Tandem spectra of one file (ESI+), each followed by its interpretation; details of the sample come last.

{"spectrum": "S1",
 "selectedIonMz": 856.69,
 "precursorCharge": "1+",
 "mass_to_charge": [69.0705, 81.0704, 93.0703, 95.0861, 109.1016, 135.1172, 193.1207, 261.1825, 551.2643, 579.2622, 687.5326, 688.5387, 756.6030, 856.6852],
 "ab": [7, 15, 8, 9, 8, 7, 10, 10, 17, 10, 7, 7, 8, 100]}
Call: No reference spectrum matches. No formula scored well. Low-mass fragments fit 109.1016 C8H13+, 95.0861 C7H11+, 93.0703 C7H9+, 81.0704 C6H9+. RT = 587 s

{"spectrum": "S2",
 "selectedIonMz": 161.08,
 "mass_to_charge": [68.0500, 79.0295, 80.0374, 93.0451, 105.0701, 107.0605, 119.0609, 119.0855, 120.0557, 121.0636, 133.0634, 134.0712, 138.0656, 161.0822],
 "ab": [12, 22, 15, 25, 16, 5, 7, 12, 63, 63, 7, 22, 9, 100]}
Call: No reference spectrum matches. No formula scored well. Low-mass fragments fit 107.0605 C6H7N2+, 93.0451 C5H5N2+, 79.0295 C4H3N2+, 68.0500 C4H6N+. RT = 587 s

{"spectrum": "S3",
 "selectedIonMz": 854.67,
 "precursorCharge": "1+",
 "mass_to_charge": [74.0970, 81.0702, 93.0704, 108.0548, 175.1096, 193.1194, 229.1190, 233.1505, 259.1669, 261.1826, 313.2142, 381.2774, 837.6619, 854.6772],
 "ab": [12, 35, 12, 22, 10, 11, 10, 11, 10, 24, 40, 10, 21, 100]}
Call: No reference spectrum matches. No formula scored well. Low-mass fragments fit 93.0704 C7H9+, 81.0702 C6H9+, 74.0970 C4H12N+. RT = 584 s

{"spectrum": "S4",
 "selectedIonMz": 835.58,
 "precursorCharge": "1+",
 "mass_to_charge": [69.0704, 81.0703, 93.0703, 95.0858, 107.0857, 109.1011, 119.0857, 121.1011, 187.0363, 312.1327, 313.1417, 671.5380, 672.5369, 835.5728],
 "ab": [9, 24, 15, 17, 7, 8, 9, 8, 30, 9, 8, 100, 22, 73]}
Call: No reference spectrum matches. No formula scored well. Low-mass fragments fit 119.0857 C9H11+, 109.1011 C8H13+, 107.0857 C8H11+, 95.0858 C7H11+, 93.0703 C7H9+, 81.0703 C6H9+, 69.0704 C5H9+. RT = 585 s

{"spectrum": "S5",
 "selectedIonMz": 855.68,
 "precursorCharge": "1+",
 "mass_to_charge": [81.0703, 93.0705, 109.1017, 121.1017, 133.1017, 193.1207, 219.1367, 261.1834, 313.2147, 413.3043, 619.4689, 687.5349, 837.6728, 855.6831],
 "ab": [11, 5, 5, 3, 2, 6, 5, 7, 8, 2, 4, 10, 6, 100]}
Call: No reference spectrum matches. No formula scored well. Low-mass fragments fit 109.1017 C8H13+, 93.0705 C7H9+, 81.0703 C6H9+. RT = 586 s

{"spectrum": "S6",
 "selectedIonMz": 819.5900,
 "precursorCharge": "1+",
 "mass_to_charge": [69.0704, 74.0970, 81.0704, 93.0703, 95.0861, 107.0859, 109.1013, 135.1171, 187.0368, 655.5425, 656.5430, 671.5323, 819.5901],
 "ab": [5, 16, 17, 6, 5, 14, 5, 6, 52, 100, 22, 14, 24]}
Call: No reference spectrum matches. No formula scored well. Low-mass fragments fit 109.1013 C8H13+, 107.0859 C8H11+, 93.0703 C7H9+, 81.0704 C6H9+, 74.0970 C4H12N+, 69.0704 C5H9+. RT = 584 s

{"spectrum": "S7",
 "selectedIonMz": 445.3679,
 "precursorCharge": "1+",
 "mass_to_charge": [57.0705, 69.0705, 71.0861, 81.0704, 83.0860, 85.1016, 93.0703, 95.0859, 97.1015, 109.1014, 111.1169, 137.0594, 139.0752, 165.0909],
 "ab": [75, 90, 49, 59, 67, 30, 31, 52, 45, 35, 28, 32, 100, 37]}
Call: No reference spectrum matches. No formula scored well. Low-mass fragments fit 111.1169 C8H15+, 109.1014 C8H13+, 97.1015 C7H13+, 95.0859 C7H11+, 93.0703 C7H9+, 85.1016 C6H13+, 83.0860 C6H11+, 81.0704 C6H9+, 71.0861 C5H11+, 69.0705 C5H9+. RT = 589 s

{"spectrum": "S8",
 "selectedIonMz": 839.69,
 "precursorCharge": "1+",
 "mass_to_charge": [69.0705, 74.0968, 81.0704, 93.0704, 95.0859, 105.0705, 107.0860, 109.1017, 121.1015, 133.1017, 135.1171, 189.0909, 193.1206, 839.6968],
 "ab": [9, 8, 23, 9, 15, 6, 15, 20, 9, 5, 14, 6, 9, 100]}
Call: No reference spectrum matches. No formula scored well. Low-mass fragments fit 109.1017 C8H13+, 107.0860 C8H11+, 95.0859 C7H11+, 93.0704 C7H9+, 81.0704 C6H9+, 74.0968 C4H12N+. RT = 586 s

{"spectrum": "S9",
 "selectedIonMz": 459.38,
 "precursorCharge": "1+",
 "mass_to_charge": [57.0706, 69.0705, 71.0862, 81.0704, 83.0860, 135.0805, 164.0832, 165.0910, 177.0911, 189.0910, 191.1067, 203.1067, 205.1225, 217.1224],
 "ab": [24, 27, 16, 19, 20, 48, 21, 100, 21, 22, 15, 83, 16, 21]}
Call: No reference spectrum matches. No formula scored well. Low-mass fragments fit 135.0805 C9H11O+, 83.0860 C6H11+, 81.0704 C6H9+. RT = 590 s

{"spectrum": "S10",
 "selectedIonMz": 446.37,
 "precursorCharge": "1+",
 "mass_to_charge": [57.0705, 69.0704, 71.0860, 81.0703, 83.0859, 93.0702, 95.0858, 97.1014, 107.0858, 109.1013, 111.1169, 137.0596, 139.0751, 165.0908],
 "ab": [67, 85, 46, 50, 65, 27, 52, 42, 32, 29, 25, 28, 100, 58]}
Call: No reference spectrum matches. No formula scored well. Low-mass fragments fit 111.1169 C8H15+, 109.1013 C8H13+, 107.0858 C8H11+, 97.1014 C7H13+, 95.0858 C7H11+, 93.0702 C7H9+, 83.0859 C6H11+, 81.0703 C6H9+, 71.0860 C5H11+, 69.0704 C5H9+. RT = 586 s

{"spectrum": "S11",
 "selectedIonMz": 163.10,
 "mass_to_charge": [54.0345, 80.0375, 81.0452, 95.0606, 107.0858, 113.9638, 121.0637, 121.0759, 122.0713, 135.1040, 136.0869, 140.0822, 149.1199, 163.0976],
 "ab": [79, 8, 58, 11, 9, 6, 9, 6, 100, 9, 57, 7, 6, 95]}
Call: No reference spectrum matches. No formula scored well. Low-mass fragments fit 107.0858 C8H11+, 81.0452 C4H5N2+. RT = 585 s

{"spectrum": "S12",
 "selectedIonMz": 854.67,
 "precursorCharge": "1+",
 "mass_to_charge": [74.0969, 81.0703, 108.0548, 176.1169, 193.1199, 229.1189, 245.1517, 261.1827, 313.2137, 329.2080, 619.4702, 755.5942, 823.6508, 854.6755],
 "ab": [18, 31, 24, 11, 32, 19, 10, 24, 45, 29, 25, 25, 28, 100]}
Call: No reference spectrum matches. No formula scored well. Low-mass fragments fit 81.0703 C6H9+, 74.0969 C4H12N+. RT = 588 s

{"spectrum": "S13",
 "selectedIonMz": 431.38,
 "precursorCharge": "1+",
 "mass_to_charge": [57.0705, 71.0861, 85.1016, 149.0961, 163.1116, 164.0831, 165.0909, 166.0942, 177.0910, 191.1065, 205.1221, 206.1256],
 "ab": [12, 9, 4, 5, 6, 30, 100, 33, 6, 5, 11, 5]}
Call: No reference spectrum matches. No formula scored well. Low-mass fragments fit 163.1116 C11H15O+, 149.0961 C10H13O+, 71.0861 C5H11+. RT = 587 s

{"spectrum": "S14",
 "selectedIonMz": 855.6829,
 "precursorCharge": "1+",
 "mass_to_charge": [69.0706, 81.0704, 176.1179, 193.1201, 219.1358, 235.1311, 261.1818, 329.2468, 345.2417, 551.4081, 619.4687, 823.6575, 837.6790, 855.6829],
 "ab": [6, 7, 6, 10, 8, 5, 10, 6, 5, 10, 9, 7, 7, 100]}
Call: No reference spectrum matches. No formula scored well. Low-mass fragments fit 81.0704 C6H9+. RT = 589 s

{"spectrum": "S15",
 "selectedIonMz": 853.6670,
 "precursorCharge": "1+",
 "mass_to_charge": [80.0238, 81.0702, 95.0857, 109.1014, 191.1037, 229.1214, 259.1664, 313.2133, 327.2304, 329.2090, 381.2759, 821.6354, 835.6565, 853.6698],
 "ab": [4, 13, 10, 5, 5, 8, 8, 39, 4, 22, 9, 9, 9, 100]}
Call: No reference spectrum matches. No formula scored well. Low-mass fragments fit 109.1014 C8H13+, 95.0857 C7H11+, 81.0702 C6H9+. RT = 587 s

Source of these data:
Sample origin: Euphorbiaceae
Acquired on: Q-Exactive Plus
Preparation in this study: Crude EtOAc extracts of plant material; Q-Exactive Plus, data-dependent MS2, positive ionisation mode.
Method: Q-Exactive Plus, ddMS2, positive mode
Setting: New Caledonia
Material: plant crude extract
Extract: ethyl acetate
Study: New Caledonian Euphorbiaceae part1
